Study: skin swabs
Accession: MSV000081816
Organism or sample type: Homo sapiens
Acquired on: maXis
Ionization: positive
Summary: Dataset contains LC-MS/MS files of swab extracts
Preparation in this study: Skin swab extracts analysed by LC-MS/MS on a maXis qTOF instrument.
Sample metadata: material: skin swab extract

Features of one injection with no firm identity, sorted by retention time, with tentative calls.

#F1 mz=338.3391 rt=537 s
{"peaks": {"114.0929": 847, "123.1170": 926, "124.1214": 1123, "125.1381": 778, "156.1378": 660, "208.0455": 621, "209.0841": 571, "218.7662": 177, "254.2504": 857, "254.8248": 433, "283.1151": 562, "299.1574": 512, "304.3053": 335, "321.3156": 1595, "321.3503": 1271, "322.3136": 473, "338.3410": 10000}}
Ion formula probably C22H44NO+. A better scan would help confirm this.

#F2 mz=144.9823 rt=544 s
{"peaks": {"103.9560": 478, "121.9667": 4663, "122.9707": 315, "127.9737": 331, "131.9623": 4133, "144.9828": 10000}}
Ion formula probably C5H2N2NaS+. A better scan would help confirm this.

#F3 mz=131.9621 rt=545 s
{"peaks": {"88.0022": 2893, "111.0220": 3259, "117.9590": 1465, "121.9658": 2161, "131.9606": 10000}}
Reads as inorganic or metal-containing ion. A better scan would help confirm this. Estimated probability 0.76.

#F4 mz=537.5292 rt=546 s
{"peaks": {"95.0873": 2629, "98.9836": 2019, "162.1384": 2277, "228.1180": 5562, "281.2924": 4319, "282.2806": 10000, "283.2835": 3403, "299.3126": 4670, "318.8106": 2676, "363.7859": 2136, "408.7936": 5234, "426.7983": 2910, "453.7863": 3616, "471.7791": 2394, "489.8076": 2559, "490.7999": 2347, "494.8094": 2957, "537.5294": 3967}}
Ion formula probably C34H69N2O2+. A better scan would help confirm this. Much of the strong signal is not assigned to this ion.

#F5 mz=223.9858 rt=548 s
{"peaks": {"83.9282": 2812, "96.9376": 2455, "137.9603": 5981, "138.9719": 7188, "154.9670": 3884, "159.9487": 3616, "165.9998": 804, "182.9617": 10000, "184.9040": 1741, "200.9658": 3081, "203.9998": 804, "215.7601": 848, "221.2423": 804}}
Reads as inorganic or metal-containing ion. A better scan would help confirm this. Estimated probability 0.72.

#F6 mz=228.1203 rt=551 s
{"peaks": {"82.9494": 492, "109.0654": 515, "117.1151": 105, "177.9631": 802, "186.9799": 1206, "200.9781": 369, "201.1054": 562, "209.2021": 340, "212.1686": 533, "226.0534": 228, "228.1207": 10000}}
The ion is C9H19NNaO4+. Another ion of the same compound would help confirm this.

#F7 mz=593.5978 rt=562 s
{"peaks": {"85.1002": [786, "C6H13+"], "207.1514": 869, "266.9998": 833, "268.9994": 1068, "295.2587": 1091, "309.3289": [3203, "C20H41N2+"], "310.3112": [9814, "C20H40NO+"], "311.3113": 3474, "327.3415": 1984, "328.3329": 3240, "338.3360": 2617, "410.9469": 857, "550.0421": 833, "553.1790": 845, "558.5610": [939, "C38H72NO+ (loss of H2O + NH3)"], "590.4064": 916, "590.7167": 1197, "593.6002": [10000, "C38H77N2O2+ precursor"]}}
Ion formula probably C38H77N2O2+. Estimated probability 0.65.
Candidates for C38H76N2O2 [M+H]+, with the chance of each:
44% CCCCCCCCCCCCCCCCCC(=O)NCCNC(=O)CCCCCCCCCCCCCCCCC
6% CC(C)CCCCCCCCCCCCCCC(=O)NCCNC(=O)CCCCCCCCCCCCCCC(C)C
50% not listed

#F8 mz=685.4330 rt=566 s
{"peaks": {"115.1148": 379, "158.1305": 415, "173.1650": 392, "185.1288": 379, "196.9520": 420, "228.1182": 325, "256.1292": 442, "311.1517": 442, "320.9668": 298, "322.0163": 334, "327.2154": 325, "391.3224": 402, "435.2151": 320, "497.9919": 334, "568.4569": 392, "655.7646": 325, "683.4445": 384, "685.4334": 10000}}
The ion is C42H63NaO4P+. Another ion of the same compound would help confirm this.

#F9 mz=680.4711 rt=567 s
{"peaks": {"175.1321": 1809, "204.0645": 934, "232.1937": 1985, "266.0056": 1226, "300.0339": 1050, "318.0213": 1615, "439.2004": [1750, "C26H32O4P+"], "495.2633": [7295, "C30H40O4P+"], "496.2673": 1615, "552.3400": 1770, "553.3121": 1478, "607.4017": 4143, "608.3978": 1265, "609.3925": 1284, "663.4509": [10000, "C42H64O4P+ (loss of NH3)"], "664.4556": 3638, "665.4533": 953, "678.4785": 1750}}
Ion formula probably C42H67NO4P+. A better scan would help confirm this. Estimated probability 0.78.

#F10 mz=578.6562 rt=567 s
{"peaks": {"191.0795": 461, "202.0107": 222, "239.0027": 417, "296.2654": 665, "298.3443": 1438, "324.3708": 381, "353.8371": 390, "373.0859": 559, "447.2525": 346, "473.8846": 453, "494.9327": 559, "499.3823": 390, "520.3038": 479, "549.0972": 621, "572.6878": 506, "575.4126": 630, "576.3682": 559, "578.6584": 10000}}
Ion formula probably C40H84N+. A better scan would help confirm this.

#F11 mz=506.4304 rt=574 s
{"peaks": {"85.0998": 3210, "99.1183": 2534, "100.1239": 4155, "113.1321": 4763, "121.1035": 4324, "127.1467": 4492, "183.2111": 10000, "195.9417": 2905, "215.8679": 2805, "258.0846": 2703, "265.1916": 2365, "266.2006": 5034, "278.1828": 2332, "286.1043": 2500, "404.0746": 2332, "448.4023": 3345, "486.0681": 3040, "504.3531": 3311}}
Fragments with one fitting formula: 127.1467 C9H19+, 113.1321 C8H17+, 99.1183 C7H15+, 85.0998 C6H13+. Tentative formulas, best first: C30H56N3O3+ (score 0.12, explains 59%).

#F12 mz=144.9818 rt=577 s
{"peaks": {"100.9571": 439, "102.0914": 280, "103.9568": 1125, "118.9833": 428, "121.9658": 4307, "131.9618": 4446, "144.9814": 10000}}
Reads as inorganic or metal-containing ion. Estimated probability 0.80.

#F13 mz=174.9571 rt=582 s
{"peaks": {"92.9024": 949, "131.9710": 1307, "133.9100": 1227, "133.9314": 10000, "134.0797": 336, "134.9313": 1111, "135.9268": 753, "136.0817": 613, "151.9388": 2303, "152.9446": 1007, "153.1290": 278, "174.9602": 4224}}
Reads as inorganic or metal-containing ion. A better scan would help confirm this. Estimated probability 0.78.

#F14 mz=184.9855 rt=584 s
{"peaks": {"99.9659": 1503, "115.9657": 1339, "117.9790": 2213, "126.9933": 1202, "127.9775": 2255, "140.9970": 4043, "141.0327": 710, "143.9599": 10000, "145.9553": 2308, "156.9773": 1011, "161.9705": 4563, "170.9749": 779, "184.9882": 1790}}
Reads as inorganic or metal-containing ion. Estimated probability 0.80.

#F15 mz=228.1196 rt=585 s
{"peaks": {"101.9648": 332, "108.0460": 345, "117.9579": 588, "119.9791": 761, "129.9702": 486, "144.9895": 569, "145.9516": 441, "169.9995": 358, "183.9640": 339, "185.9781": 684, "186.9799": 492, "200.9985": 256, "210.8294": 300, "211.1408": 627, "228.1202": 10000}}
Ion formula probably C9H19NNaO4+. Another ion of the same compound would help confirm this.

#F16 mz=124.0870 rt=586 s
{"peaks": {"83.0601": [123, "C4H7N2+ (loss of C2H3N)"], "84.0437": 80, "124.0879": [10000, "C6H10N3+ precursor"]}}
The ion is C6H10N3+. A better scan would help confirm this. Estimated probability 0.96.

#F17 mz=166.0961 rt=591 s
{"peaks": {"121.9704": 1792, "124.0870": [10000, "C6H10N3+ (loss of C2H2O)"], "149.1056": 1763, "166.0967": [9131, "C8H12N3O+ precursor"]}}
Likely formula C8H11N3O ([M+H]+, ion C8H12N3O+). A better scan would help confirm this. Estimated probability 0.89.

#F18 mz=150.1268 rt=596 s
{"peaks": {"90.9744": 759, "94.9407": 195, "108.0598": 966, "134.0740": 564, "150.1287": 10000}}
Ion formula probably C10H16N+.

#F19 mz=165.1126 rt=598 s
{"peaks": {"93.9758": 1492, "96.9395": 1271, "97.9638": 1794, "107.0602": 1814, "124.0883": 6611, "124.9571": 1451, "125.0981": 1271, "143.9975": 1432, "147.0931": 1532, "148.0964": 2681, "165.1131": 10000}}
Ion formula probably C8H13N4+. A better scan would help confirm this.

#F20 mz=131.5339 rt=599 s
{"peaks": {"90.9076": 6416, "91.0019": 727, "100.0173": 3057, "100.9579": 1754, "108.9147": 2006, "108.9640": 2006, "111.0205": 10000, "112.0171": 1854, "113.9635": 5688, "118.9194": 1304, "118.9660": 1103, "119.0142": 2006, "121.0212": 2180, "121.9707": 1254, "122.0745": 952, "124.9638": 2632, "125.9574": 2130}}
Reads as inorganic or metal-containing ion. Estimated probability 0.80.

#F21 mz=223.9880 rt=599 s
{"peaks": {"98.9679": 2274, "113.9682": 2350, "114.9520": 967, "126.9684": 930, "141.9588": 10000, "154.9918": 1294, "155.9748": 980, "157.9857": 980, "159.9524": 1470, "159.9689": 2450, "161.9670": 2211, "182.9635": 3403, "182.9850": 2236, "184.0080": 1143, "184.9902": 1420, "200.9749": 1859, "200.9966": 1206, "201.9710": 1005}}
Reads as inorganic or metal-containing ion. A better scan would help confirm this. Estimated probability 0.77.

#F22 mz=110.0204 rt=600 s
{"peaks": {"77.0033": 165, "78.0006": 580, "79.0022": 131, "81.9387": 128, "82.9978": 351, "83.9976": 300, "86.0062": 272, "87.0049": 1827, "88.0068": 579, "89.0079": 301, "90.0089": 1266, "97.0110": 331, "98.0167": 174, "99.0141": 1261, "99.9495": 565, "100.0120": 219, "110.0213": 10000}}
Reads as magnesium adduct ion (MgC2H7O2Na+). A better scan would help confirm this. Estimated probability 0.80.

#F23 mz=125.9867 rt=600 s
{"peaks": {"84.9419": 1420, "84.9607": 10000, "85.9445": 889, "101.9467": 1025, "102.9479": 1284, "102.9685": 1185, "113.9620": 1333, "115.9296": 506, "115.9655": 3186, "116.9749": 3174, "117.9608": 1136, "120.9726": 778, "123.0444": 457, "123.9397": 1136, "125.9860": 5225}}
Reads as inorganic or metal-containing ion. Estimated probability 0.80.

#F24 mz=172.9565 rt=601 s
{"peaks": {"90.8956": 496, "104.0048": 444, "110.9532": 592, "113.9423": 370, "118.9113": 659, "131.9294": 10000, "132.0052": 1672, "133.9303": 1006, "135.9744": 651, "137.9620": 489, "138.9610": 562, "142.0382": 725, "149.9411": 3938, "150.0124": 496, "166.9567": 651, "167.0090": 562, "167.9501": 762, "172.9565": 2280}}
Reads as inorganic or metal-containing ion. Estimated probability 0.80.
